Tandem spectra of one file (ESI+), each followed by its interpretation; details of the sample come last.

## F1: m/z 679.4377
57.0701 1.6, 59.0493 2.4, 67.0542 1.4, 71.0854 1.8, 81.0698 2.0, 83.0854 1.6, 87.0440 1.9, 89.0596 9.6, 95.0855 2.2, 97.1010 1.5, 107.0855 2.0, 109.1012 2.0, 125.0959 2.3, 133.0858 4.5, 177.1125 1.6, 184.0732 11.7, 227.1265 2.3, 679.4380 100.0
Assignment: Fragments with one fitting formula: 133.0858 C6H13O3+, 125.0959 C8H13O+, 109.1012 C8H13+, 107.0855 C8H11+, 97.1010 C7H13+, 95.0855 C7H11+, 89.0596 C4H9O2+, 87.0440 C4H7O2+, 83.0854 C6H11+, 81.0698 C6H9+, 71.0854 C5H11+, 67.0542 C5H7+, 59.0493 C3H7O+, 57.0701 C4H9+. Possible markers: 133.0858 (polyethylene glycol unit), 89.0596 (polyethylene glycol unit). tR 451 s.

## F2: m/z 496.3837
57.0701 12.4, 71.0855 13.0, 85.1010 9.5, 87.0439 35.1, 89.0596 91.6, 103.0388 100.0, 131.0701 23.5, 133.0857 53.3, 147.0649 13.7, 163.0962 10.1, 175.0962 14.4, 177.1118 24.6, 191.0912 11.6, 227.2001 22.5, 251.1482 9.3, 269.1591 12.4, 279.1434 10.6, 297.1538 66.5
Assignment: Tentatively CCCCCCCCCCCCCOCCOCCOCCOCCOCCOCC(=O)O or a related isomer (C25H50O8, [M+NH4]+). (p = 0.58). tR 453 s.
Assigned peaks: 57.0701 C4H9+ | 71.0855 C5H11+ | 85.1010 C6H13+ | 87.0439 C4H7O2+ | 89.0596 C4H9O2+ | 103.0388 C4H7O3+ | 131.0701 C6H11O3+ | 133.0857 C6H13O3+ | 147.0649 C6H11O4+ | 163.0962 C7H15O4+ | 175.0962 C8H15O4+ | 177.1118 C8H17O4+ | 191.0912 C8H15O5+ | 227.2001 C14H27O2+ | 251.1482 C11H23O6+ | 269.1591 C11H25O7+ | 297.1538 C12H25O8+ (C13H29N lost)
Structure candidates for C25H50O8 [M+NH4]+, most likely first: CCCCCCCCCCCCCOCCOCCOCCOCCOCCOCC(=O)O (0.58) | none of these (0.42)

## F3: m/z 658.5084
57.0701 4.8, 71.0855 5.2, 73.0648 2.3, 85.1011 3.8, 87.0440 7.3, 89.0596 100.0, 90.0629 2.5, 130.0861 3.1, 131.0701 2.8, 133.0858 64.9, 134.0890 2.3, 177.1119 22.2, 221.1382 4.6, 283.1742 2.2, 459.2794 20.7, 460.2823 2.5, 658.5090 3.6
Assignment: Ion C33H72NO11+, likely [M+NH4]+ of C33H68O11; structure open. (p = 0.77). tR 454 s.
Assigned peaks: 57.0701 C4H9+ | 71.0855 C5H11+ | 87.0440 C4H7O2+ | 89.0596 C4H9O2+ | 133.0858 C6H13O3+ | 177.1119 C8H17O4+ | 221.1382 C10H21O5+ | 459.2794 C20H43O11+ (C13H29N lost) | 658.5090 C33H72NO11+ (precursor)
Structure candidates for C33H68O11 [M+NH4]+, most likely first: C13-Alcohol-10-ethoxylate, CCCCCCCCCCCCCOCCOCCOCCOCCOCCOCCOCCOCCOCCOCCO (0.23) | CCCCCCCCCCCC(C)OCCOCCOCCOCCOCCOCCOCCOCCOCCOCCO (0.20) | CC(C)CCCCCCCCCCOCCOCCOCCOCCOCCOCCOCCOCCOCCOCCO (0.05) | none of these (0.52)

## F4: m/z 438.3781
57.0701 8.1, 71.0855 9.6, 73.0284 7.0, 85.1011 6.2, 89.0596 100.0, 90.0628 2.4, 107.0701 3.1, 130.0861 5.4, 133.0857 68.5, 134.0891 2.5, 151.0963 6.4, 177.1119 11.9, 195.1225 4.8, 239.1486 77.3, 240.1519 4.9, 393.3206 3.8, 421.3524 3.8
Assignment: Ion C23H52NO6+, likely [M+NH4]+ of C23H48O6; structure open. Likely class: Organooxygen compounds. (p = 0.89). tR 454 s.
Assigned peaks: 57.0701 C4H9+ | 71.0855 C5H11+ | 73.0284 C3H5O2+ | 85.1011 C6H13+ | 151.0963 C6H15O4+ | 195.1225 C8H19O5+ | 239.1486 C10H23O6+ (C13H29N lost)
Structure candidates for C23H48O6 [M+NH4]+, most likely first: 2-[2-[2-[2-(2-tridecoxyethoxy)ethoxy]ethoxy]ethoxy]ethanol, CCCCCCCCCCCCCOCCOCCOCCOCCOCCO (0.20) | CCCCCCCCCCCC(C)OCCOCCOCCOCCOCCO (in silico) (0.11) | none of these (0.69)

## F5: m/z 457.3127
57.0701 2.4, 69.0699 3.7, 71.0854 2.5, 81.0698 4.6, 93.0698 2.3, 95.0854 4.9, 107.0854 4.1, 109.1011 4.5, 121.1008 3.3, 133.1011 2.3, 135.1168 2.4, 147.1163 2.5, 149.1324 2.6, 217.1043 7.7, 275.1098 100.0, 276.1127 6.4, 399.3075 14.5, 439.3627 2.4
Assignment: No annotation. tR 455 s.

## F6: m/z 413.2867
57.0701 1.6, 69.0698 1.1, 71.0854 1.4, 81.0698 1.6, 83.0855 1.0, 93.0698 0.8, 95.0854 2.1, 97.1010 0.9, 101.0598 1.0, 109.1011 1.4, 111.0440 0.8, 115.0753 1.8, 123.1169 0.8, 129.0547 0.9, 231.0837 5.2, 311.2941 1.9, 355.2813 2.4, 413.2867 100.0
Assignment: Ion formula probably C21H42NaO6+. (p = 0.56). tR 455 s.
Assigned peaks: 57.0701 C4H9+ | 69.0698 C5H9+ | 71.0854 C5H11+ | 81.0698 C6H9+ | 83.0855 C6H11+ | 93.0698 C7H9+ | 95.0854 C7H11+ | 97.1010 C7H13+ | 101.0598 C5H9O2+ | 109.1011 C8H13+ | 111.0440 C6H7O2+ | 115.0753 C6H11O2+ | 123.1169 C9H15+ | 129.0547 C6H9O3+ | 231.0837 C8H16NaO6+ (C13H26 lost) | 311.2941 C20H39O2+ (CH3NaO4 lost) | 355.2813 C19H40NaO4+ (C2H2O2 lost) | 413.2867 C21H42NaO6+ (precursor)

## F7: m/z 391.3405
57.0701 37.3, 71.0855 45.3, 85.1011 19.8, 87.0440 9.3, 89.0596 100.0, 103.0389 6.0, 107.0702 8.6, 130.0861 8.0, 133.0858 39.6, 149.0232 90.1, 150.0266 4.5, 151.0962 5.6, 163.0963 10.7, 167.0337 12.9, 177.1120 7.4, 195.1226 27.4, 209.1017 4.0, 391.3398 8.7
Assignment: Tentatively 2-[2-[2-(2-tetradecoxyethoxy)ethoxy]ethoxy]ethanol, CCCCCCCCCCCCCCOCCOCCOCCOCCO or a related isomer (C22H46O5, [M+H]+). (p = 0.62). tR 455 s.
Assigned peaks: 57.0701 C4H9+ | 71.0855 C5H11+ | 85.1011 C6H13+ | 87.0440 C4H7O2+ | 103.0389 C4H7O3+ | 107.0702 C4H11O3+ | 151.0962 C6H15O4+ | 163.0963 C7H15O4+ | 195.1226 C8H19O5+ (C14H28 lost) | 391.3398 C22H47O5+ (precursor)
Structure candidates for C22H46O5 [M+H]+, most likely first: 2-[2-[2-(2-tetradecoxyethoxy)ethoxy]ethoxy]ethanol, CCCCCCCCCCCCCCOCCOCCOCCOCCO (0.62) | none of these (0.38)

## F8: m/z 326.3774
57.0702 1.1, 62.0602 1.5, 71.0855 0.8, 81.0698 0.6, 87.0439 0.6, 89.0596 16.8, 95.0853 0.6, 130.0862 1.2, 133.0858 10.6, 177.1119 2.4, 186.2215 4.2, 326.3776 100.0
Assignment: Ion formula C22H48N+; adduct and structure open. tR 456 s.

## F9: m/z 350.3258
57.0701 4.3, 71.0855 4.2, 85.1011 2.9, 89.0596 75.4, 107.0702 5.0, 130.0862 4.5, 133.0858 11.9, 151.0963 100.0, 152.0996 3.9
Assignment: Tentatively 2-[2-(2-tridecoxyethoxy)ethoxy]ethanol, CCCCCCCCCCCCCOCCOCCOCCO or a related isomer (C19H40O4, [M+NH4]+). Likely class: Organooxygen compounds. (p = 0.50). tR 457 s.
Assigned peaks: 57.0701 C4H9+ | 71.0855 C5H11+ | 107.0702 C4H11O3+ | 151.0963 C6H15O4+ (C13H29N lost)
Structure candidates for C19H40O4 [M+NH4]+, most likely first: 2-[2-(2-tridecoxyethoxy)ethoxy]ethanol, CCCCCCCCCCCCCOCCOCCOCCO (0.50) | 2-[2-(2-tridecan-2-yloxyethoxy)ethoxy]ethanol, CCCCCCCCCCCC(C)OCCOCCOCCO (0.09) | none of these (0.41)

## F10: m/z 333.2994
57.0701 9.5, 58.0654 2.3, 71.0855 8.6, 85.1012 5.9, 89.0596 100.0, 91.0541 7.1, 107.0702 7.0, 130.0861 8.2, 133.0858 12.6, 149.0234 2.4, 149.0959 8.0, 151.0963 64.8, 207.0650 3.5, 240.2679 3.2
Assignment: Tentatively 2-[2-(2-tridecoxyethoxy)ethoxy]ethanol, CCCCCCCCCCCCCOCCOCCOCCO or a related isomer (C19H40O4, [M+H]+). (p = 0.62). tR 458 s.
Assigned peaks: 57.0701 C4H9+ | 71.0855 C5H11+ | 85.1012 C6H13+ | 91.0541 C7H7+ | 107.0702 C4H11O3+ | 151.0963 C6H15O4+ (C13H26 lost)
Structure candidates for C19H40O4 [M+H]+, most likely first: 2-[2-(2-tridecoxyethoxy)ethoxy]ethanol, CCCCCCCCCCCCCOCCOCCOCCO (0.62) | 2-[2-[2-(11-methyldodecoxy)ethoxy]ethoxy]ethanol, CC(C)CCCCCCCCCCOCCOCCOCCO (0.04) | none of these (0.34)

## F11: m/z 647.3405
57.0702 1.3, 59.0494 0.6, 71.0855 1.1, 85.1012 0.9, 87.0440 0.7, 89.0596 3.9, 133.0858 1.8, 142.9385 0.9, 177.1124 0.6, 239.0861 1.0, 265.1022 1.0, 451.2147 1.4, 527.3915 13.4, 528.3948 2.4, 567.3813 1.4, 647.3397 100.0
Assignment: Fragments with one fitting formula: 133.0858 C6H13O3+, 89.0596 C4H9O2+, 87.0440 C4H7O2+, 85.1012 C6H13+, 71.0855 C5H11+, 57.0702 C4H9+. Possible markers: 89.0596 (polyethylene glycol unit). tR 461 s.

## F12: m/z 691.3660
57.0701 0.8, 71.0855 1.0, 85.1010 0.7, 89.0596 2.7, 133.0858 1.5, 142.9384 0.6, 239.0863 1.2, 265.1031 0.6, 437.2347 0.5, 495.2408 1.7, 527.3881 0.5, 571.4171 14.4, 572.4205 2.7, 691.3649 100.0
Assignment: Fragments with one fitting formula: 133.0858 C6H13O3+, 89.0596 C4H9O2+, 71.0855 C5H11+, 57.0701 C4H9+. Possible markers: 89.0596 (polyethylene glycol unit). tR 462 s.

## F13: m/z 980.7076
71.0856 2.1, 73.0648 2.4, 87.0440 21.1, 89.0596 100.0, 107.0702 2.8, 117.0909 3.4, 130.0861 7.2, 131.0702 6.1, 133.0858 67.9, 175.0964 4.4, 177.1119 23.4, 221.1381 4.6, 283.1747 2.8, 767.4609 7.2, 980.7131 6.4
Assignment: Tentatively CCCCCCCCCCCCCCOCCOCCOCCOCCOCCOCCOCCOCCOCCOCCOCCOCCOCCOCCOCCOCCOCCO or a related isomer (C48H98O18, [M+NH4]+). (p = 0.51). tR 463 s.
Assigned peaks: 87.0440 C4H7O2+ | 89.0596 C4H9O2+ | 131.0702 C6H11O3+ | 133.0858 C6H13O3+ | 175.0964 C8H15O4+ | 177.1119 C8H17O4+ | 221.1381 C10H21O5+ | 767.4609 C34H71O18+ | 980.7131 C48H102NO18+ (precursor)
Structure candidates for C48H98O18 [M+NH4]+, most likely first: CCCCCCCCCCCCCCOCCOCCOCCOCCOCCOCCOCCOCCOCCOCCOCCOCCOCCOCCOCCOCCOCCO (0.30) | none of these (0.70)

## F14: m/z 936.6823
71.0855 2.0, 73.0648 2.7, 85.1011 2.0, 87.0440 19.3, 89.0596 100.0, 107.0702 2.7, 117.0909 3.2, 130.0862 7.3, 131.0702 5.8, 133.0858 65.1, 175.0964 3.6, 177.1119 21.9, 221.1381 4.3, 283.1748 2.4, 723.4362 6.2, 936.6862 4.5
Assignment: Tentatively CCCCCCCCCCCCCCOCCOCCOCCOCCOCCOCCOCCOCCOCCOCCOCCOCCOCCOCCOCCOCCO or a related isomer (C46H94O17, [M+NH4]+). Likely class: Organooxygen compounds. (p = 0.52). tR 463 s.
Assigned peaks: 87.0440 C4H7O2+ | 89.0596 C4H9O2+ | 131.0702 C6H11O3+ | 133.0858 C6H13O3+ | 177.1119 C8H17O4+ | 221.1381 C10H21O5+ | 723.4362 C32H67O17+ | 936.6862 C46H98NO17+ (precursor)
Structure candidates for C46H94O17 [M+NH4]+, most likely first: CCCCCCCCCCCCCCOCCOCCOCCOCCOCCOCCOCCOCCOCCOCCOCCOCCOCCOCCOCCOCCO (0.41) | none of these (0.59)

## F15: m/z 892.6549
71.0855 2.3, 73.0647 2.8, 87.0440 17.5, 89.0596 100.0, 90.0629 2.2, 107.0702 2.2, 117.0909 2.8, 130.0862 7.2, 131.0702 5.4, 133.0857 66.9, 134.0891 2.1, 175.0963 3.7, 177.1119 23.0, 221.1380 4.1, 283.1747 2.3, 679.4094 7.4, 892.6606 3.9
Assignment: Tentatively CCCCCCCCCCCCCCOCCOCCOCCOCCOCCOCCOCCOCCOCCOCCOCCOCCOCCOCCOCCO or a related isomer (C44H90O16, [M+NH4]+). (p = 0.52). tR 465 s.
Assigned peaks: 87.0440 C4H7O2+ | 89.0596 C4H9O2+ | 131.0702 C6H11O3+ | 133.0857 C6H13O3+ | 177.1119 C8H17O4+ | 221.1380 C10H21O5+ | 679.4094 C30H63O16+ | 892.6606 C44H94NO16+ (precursor)
Structure candidates for C44H90O16 [M+NH4]+, most likely first: CCCCCCCCCCCCCCOCCOCCOCCOCCOCCOCCOCCOCCOCCOCCOCCOCCOCCOCCOCCO (0.33) | none of these (0.67)

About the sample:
Source given for the study: built environment
Acquired on: Q Exactive
Setting: research building
Surface location: floor_Lab
Extract: 50% ethanol
Material: linoleum surface swab
Method: C18 positive ESI Q Exactive Plus
Dataset: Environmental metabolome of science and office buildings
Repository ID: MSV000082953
